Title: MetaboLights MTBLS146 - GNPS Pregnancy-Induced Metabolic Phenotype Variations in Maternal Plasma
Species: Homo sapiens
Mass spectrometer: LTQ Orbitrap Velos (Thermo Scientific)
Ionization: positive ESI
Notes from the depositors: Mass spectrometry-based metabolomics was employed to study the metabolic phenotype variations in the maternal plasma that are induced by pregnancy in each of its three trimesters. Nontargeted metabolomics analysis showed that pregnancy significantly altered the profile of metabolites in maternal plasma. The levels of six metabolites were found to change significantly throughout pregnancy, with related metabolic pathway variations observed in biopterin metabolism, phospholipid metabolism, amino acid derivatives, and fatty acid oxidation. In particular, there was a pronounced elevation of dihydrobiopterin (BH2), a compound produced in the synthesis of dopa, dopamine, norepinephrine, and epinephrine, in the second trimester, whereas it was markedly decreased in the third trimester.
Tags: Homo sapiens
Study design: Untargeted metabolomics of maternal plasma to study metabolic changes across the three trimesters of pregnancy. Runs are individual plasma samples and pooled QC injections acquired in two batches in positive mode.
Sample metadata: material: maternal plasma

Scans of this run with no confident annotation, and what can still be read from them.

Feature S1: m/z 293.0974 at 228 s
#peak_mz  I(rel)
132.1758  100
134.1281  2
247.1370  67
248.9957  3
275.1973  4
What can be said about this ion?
Ion formula probably C10H17N2O8+. Another ion of the same compound would help confirm this. Much of the strong signal is not assigned to this ion.

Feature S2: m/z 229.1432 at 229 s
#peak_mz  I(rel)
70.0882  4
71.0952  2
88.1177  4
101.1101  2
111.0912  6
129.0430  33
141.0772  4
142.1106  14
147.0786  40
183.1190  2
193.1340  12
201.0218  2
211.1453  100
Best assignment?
Ion formula probably C12H21O4+. This scan alone may not settle the call. Much of the strong signal is not assigned to this ion.

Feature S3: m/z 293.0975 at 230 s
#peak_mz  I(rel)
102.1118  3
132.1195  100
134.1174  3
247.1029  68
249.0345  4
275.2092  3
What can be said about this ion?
Reads as metal adduct ion. This scan alone may not settle the call. Confidence 0.80.

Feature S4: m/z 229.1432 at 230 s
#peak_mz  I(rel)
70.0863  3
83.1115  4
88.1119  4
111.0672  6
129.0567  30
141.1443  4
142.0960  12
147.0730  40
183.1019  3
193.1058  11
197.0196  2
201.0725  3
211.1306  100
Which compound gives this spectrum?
Ion formula probably C12H21O4+. This scan alone may not settle the call.

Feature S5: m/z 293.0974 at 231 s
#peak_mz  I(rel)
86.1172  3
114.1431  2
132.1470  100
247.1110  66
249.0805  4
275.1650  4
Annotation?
Reads as metal adduct ion. This scan alone may not settle the call. Confidence 0.81.

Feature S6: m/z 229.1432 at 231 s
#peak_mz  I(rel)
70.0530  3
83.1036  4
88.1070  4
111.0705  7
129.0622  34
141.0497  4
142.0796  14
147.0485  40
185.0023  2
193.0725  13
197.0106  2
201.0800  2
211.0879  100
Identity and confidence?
Ion formula probably C12H21O4+. This scan alone may not settle the call. Much of the strong signal is not assigned to this ion.

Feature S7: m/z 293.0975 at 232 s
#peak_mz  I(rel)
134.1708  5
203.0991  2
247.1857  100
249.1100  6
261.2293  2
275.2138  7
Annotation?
Ion formula probably C10H17N2O8+. Another ion of the same compound would help confirm this. Much of the strong signal is not assigned to this ion.

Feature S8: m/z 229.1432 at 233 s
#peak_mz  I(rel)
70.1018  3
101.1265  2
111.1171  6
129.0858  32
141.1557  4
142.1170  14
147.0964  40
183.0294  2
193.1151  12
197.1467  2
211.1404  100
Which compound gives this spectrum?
Ion formula probably C12H21O4+. This scan alone may not settle the call. Much of the strong signal is not assigned to this ion.

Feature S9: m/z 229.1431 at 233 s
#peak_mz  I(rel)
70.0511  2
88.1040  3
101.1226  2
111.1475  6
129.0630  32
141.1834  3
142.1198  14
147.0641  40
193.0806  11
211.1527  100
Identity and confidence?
Ion formula probably C12H21O4+. This scan alone may not settle the call. Much of the strong signal is not assigned to this ion.

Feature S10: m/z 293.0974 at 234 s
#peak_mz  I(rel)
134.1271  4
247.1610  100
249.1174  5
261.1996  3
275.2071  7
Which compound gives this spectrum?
Ion formula probably C10H17N2O8+. Another ion of the same compound would help confirm this. Much of the strong signal is not assigned to this ion.

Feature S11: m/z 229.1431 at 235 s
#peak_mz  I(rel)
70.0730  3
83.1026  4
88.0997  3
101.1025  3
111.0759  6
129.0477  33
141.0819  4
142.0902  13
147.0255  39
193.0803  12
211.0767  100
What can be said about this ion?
Ion formula probably C12H21O4+. This scan alone may not settle the call. Much of the strong signal is not assigned to this ion.

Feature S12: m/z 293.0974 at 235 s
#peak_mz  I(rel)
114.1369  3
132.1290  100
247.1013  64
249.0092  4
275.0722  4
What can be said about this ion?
Ion formula probably C10H17N2O8+. Another ion of the same compound would help confirm this. Much of the strong signal is not assigned to this ion.

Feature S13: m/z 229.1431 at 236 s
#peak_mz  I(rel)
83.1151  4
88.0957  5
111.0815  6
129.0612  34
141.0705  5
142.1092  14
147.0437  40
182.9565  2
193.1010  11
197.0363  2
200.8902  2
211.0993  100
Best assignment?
Ion formula probably C12H21O4+. This scan alone may not settle the call. Much of the strong signal is not assigned to this ion.

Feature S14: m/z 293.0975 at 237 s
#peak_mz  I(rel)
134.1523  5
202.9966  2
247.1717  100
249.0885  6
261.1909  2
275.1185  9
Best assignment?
Ion formula probably C10H17N2O8+. Another ion of the same compound would help confirm this. Much of the strong signal is not assigned to this ion.

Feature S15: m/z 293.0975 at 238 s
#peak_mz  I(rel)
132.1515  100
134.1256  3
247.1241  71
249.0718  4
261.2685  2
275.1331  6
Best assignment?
Ion formula probably C10H17N2O8+. Another ion of the same compound would help confirm this. Much of the strong signal is not assigned to this ion.

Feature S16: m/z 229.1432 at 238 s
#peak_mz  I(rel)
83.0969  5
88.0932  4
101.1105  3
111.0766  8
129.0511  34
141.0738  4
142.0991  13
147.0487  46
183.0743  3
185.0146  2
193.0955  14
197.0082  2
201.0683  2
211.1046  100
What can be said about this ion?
Ion formula probably C12H21O4+. This scan alone may not settle the call. Much of the strong signal is not assigned to this ion.
